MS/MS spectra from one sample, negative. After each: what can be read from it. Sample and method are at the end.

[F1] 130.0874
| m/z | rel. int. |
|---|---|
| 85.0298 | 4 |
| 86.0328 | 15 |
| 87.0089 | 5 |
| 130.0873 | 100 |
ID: Best ion formula, uncertain: C6H12NO2-. RT 6.6 min. Energy setting: 20.

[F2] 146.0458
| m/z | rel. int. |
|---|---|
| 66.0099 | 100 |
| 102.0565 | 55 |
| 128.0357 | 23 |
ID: Ion C5H8NO4-, likely [M-H]- of C5H9NO4; structure open. The spectrum may be mixed. RT 6.7 min. Energy setting: 50.

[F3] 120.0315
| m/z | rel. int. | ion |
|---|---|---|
| 65.0146 | 99 | C3HN2- loss of CHN3 |
| 66.0099 | 39 |  |
| 93.0207 | 86 |  |
| 94.0177 | 49 |  |
| 94.0244 | 100 |  |
ID: The ion is C4H2N5-. (p = 0.96). RT 6.6 min. Energy setting: 40.

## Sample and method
MS platform: Thermo Orbitrap Exploris 120
Sample: run type: pooled QC; chromatography: HILIC; Premier ZHILIC column (2.1 × 100 mm, 1.7 μm); material: Colon
Study: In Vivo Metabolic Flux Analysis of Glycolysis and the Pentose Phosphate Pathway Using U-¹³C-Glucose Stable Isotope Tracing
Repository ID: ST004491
